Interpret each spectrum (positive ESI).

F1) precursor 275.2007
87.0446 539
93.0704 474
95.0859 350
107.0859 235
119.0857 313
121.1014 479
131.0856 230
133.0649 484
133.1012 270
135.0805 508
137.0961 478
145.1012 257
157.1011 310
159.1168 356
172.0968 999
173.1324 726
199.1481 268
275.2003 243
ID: Ion C18H27O2+, likely [M+H]+ of C18H26O2; structure open. Retention time: 4.6 min.
Assigned peaks: m/z 87.0446 C4H7O2+; m/z 93.0704 C7H9+; m/z 95.0859 C7H11+; m/z 107.0859 C8H11+; m/z 119.0857 C9H11+; m/z 121.1014 C9H13+; m/z 131.0856 C10H11+; m/z 133.0649 C9H9O+; m/z 133.1012 C10H13+; m/z 135.0805 C9H11O+; m/z 137.0961 C9H13O+; m/z 145.1012 C11H13+; m/z 157.1011 C12H13+; m/z 159.1168 C12H15+; m/z 173.1324 C13H17+; m/z 199.1481 C15H19+ (loss of C3H8O2); m/z 275.2003 C18H27O2+ precursor

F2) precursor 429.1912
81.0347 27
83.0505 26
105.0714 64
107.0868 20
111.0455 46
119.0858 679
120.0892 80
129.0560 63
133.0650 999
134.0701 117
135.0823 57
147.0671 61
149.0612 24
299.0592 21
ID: Best ion formula, uncertain: C24H29O7+. A better scan would help confirm this. Retention time: 4.5 min.
Assigned peaks: m/z 119.0858 C9H11+; m/z 133.0650 C9H9O+

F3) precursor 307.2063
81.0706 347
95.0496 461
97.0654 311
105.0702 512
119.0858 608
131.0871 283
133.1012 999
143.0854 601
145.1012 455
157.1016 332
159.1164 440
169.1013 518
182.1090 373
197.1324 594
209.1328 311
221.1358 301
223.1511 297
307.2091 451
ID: Best ion formula, uncertain: C22H27O+. Retention time: 4.6 min.
Assigned peaks: m/z 81.0706 C6H9+; m/z 95.0496 C6H7O+; m/z 97.0654 C6H9O+; m/z 105.0702 C8H9+; m/z 119.0858 C9H11+; m/z 133.1012 C10H13+; m/z 143.0854 C11H11+; m/z 145.1012 C11H13+; m/z 157.1016 C12H13+; m/z 159.1164 C12H15+; m/z 169.1013 C13H13+; m/z 182.1090 C14H14+•; m/z 197.1324 C15H17+; m/z 209.1328 C16H17+ (loss of C6H10O); m/z 307.2091 C22H27O+ precursor

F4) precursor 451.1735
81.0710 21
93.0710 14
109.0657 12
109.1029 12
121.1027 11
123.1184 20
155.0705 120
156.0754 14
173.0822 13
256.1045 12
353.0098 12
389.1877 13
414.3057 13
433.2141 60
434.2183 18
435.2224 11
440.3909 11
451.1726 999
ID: Best ion formula, uncertain: C24H28NaO7+. Another ion of the same compound would help confirm this. Retention time: 4.4 min.
Assigned peaks: m/z 81.0710 C6H9+; m/z 93.0710 C7H9+; m/z 109.0657 C7H9O+; m/z 155.0705 C8H11O3+; m/z 173.0822 C8H13O4+; m/z 451.1726 C24H28NaO7+ precursor

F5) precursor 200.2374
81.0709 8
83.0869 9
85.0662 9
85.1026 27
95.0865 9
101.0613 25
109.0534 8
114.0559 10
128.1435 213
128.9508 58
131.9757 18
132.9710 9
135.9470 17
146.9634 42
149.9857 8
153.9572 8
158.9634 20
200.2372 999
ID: Best ion formula, uncertain: C13H30N+. The call may need more than this one scan. Retention time: 4.6 min.
Assigned peaks: m/z 128.1435 C8H18N+ (loss of C5H12); m/z 200.2372 C13H30N+ precursor

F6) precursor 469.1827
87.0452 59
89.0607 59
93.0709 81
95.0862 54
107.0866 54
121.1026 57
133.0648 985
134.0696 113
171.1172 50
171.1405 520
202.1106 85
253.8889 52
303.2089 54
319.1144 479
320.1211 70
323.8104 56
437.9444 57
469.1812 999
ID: Low-mass fragments fit 171.1172 C13H15+, 107.0866 C8H11+, 95.0862 C7H11+, 93.0709 C7H9+, 89.0607 C4H9O2+, 87.0452 C4H7O2+. Retention time: 4.6 min.

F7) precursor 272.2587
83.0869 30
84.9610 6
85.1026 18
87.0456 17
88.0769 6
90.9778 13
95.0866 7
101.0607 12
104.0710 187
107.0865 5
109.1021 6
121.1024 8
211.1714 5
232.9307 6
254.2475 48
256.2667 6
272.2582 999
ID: Likely 2-(Dodecyldimethylammonio)acetate, CCCCCCCCCCCC[N+](C)(C)CC(=O)[O-] or a close isomer (C16H33NO2, [M+H]+). Likely class: Carboxylic acids and derivatives. Retention time: 4.5 min.
Assigned peaks: m/z 101.0607 C5H9O2+; m/z 104.0710 C4H10NO2+; m/z 121.1024 C9H13+; m/z 254.2475 C16H32NO+ (loss of H2O); m/z 272.2582 C16H34NO2+ precursor
Possible structures for C16H33NO2 [M+H]+ (probability): 2-(Dodecyldimethylammonio)acetate, CCCCCCCCCCCC[N+](C)(C)CC(=O)[O-]: 0.73; other: 0.27

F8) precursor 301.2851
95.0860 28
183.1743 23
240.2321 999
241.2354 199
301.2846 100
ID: Likely lauramidopropyl dimethylamine oxide, CCCCCCCCCCCC(=O)NCCC[N+](C)(C)[O-] or a close isomer (C17H36N2O2, [M+H]+). Likely class: Fatty Acyls. Retention time: 4.4 min.
Assigned peaks: m/z 240.2321 C15H30NO+ (loss of C2H7NO); m/z 301.2846 C17H37N2O2+ precursor
Possible structures for C17H36N2O2 [M+H]+ (probability): lauramidopropyl dimethylamine oxide, CCCCCCCCCCCC(=O)NCCC[N+](C)(C)[O-]: 0.76; other: 0.24

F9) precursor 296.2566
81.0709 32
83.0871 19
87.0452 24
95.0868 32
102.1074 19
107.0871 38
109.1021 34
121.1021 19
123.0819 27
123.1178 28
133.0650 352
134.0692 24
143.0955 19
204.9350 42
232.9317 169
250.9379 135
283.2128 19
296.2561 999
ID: Best ion formula, uncertain: C16H35NNaO2+. Another ion of the same compound would help confirm this. Retention time: 4.4 min.

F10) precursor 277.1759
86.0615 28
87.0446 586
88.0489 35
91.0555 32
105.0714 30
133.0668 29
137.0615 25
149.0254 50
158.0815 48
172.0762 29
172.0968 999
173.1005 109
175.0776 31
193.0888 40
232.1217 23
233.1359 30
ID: Best ion formula, uncertain: C12H25N2O5+. Retention time: 4.4 min.
Assigned peaks: m/z 87.0446 C4H7O2+; m/z 158.0815 C7H12NO3+; m/z 172.0968 C8H14NO3+

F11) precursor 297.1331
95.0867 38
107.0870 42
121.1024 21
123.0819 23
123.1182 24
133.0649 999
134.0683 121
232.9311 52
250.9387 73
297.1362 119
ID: Ion C15H21O6+, likely [M+H]+ of C15H20O6; structure open. Retention time: 4.6 min.
Assigned peaks: m/z 133.0649 C9H9O+; m/z 297.1362 C15H21O6+ precursor

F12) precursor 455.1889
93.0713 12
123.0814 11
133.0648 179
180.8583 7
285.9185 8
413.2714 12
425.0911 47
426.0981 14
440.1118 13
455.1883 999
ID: Tentatively 1,4,7,14,17,20-hexaoxacyclohexacosane-8,13,21,26-tetrone, O=C1CCCCC(=O)OCCOCCOC(=O)CCCCC(=O)OCCOCCO1 (C20H32O10, [M+Na]+). Likely class: Carboxylic acids and derivatives. Another ion of the same compound would help confirm this. Retention time: 4.5 min.
Assigned peaks: m/z 123.0814 C8H11O+; m/z 133.0648 C9H9O+; m/z 455.1883 C20H32NaO10+ precursor

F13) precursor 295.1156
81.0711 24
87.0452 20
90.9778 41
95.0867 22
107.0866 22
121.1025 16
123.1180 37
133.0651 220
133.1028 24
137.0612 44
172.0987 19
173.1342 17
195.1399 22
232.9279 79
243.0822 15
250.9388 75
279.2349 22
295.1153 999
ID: Best ion formula, uncertain: C13H20NaO6+. Another ion of the same compound would help confirm this. Retention time: 4.4 min.
Assigned peaks: m/z 81.0711 C6H9+; m/z 87.0452 C4H7O2+; m/z 95.0867 C7H11+; m/z 107.0866 C8H11+; m/z 123.1180 C9H15+; m/z 133.0651 C9H9O+; m/z 295.1153 C13H20NaO6+ precursor

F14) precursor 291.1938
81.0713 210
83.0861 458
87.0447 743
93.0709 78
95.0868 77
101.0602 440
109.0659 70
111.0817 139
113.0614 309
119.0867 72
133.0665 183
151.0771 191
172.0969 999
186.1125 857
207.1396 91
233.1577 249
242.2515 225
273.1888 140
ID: Best ion formula, uncertain: C18H27O3+. Retention time: 4.5 min.

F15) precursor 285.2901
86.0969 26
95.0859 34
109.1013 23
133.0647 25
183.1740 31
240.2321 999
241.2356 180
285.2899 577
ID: Likely N-[3-(Dimethylamino)propyl]dodecanamide, CCCCCCCCCCCC(=O)NCCCN(C)C or a close isomer (C17H36N2O, [M+H]+). Likely class: Fatty Acyls. Retention time: 4.4 min.
Assigned peaks: m/z 240.2321 C15H30NO+ (loss of C2H7N); m/z 285.2899 C17H37N2O+ precursor
Possible structures for C17H36N2O [M+H]+ (probability): N-[3-(Dimethylamino)propyl]dodecanamide, CCCCCCCCCCCC(=O)NCCCN(C)C: 0.90; other: 0.10

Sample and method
Organism or sample type: Zea mays
Instrument: Q-Exactive
Sample metadata: health: infected; method: Q-Exactive LC-MS/MS
Title: 3D-Maize I
Accession: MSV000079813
